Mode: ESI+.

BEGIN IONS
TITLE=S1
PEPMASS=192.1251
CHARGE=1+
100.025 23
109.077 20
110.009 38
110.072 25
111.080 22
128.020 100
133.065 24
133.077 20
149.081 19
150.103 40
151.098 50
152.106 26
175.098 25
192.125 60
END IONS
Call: Precursor loses NH3 to 175.098. Ion formula C9H14N5+; adduct and structure open. This scan alone may not settle the call. (p = 0.97). RT = 14.0 min

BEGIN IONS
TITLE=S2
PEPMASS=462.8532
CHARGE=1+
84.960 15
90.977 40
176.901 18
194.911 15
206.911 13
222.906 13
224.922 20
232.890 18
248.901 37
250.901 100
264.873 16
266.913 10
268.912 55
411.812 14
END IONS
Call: Likely inorganic or metal-containing ion. (p = 0.80). RT = 14.1 min

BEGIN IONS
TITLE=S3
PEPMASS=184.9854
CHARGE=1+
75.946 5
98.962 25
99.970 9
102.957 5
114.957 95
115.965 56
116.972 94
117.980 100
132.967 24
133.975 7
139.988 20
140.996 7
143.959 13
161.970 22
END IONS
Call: Likely inorganic or metal-containing ion. (p = 0.80). RT = 14.1 min

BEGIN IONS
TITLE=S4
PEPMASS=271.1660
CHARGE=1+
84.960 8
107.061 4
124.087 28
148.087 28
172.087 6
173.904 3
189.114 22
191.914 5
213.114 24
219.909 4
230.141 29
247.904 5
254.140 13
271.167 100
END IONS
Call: Precursor loses NH3 to 254.140. Ion formula probably C14H19N6+. Another ion of the same compound would help confirm this. (p = 0.79). RT = 14.1 min

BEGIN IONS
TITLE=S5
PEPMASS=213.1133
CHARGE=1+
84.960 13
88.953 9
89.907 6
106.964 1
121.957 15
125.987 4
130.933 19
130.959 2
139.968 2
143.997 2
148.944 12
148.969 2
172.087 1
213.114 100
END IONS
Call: Likely inorganic or metal-containing ion. (p = 0.80). RT = 14.1 min

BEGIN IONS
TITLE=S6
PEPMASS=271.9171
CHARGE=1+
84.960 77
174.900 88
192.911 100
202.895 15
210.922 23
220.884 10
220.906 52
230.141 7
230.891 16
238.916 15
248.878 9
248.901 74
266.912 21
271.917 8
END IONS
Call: Likely inorganic or metal-containing ion. (p = 0.80). RT = 14.1 min

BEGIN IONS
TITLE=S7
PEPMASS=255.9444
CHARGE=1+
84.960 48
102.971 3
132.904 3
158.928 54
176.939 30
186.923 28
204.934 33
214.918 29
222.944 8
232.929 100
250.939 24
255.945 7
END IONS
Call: Likely inorganic or metal-containing ion. (p = 0.80). RT = 14.1 min

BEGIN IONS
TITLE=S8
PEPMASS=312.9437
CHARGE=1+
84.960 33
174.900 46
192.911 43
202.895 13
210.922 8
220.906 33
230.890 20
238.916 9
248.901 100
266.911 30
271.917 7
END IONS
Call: Likely inorganic or metal-containing ion. (p = 0.80). RT = 14.1 min

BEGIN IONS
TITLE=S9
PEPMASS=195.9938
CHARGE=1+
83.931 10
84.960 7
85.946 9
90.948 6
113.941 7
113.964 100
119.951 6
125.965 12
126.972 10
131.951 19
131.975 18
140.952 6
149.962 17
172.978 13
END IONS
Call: Likely inorganic or metal-containing ion. (p = 0.80). RT = 14.1 min

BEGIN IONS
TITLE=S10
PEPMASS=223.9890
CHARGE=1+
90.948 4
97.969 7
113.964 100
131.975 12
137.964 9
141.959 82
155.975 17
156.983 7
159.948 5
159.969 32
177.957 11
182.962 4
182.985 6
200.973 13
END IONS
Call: Likely inorganic or metal-containing ion. (p = 0.80). RT = 14.1 min

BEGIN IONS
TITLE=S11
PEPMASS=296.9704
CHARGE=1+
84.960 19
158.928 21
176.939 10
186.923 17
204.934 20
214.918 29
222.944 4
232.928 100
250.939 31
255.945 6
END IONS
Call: Likely inorganic or metal-containing ion. (p = 0.80). RT = 14.1 min

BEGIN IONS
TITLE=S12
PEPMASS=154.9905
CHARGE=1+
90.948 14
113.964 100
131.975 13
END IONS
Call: Likely inorganic or metal-containing ion. (p = 0.65). RT = 14.1 min

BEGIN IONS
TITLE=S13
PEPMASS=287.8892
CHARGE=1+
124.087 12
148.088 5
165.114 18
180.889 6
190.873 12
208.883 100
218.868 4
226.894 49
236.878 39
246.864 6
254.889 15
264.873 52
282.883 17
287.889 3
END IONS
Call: Likely inorganic or metal-containing ion. (p = 0.80). RT = 14.1 min

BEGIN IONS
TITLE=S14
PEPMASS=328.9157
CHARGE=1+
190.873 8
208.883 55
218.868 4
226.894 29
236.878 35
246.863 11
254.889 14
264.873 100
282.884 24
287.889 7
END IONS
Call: Likely inorganic or metal-containing ion. (p = 0.80). RT = 14.1 min

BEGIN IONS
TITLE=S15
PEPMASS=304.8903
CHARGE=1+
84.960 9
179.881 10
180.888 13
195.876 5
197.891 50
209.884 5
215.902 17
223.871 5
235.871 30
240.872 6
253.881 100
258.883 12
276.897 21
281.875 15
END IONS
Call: Likely inorganic or metal-containing ion. (p = 0.80). RT = 14.1 min

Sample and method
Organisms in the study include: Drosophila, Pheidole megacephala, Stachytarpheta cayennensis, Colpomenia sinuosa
Mass spectrometer: Q Exactive
Preparation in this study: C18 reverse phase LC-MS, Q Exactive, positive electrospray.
Latitude and longitude as deposited: 21.64 N, 158.05 W
Extract: methanol-water (4:1)
Material: insect
Method: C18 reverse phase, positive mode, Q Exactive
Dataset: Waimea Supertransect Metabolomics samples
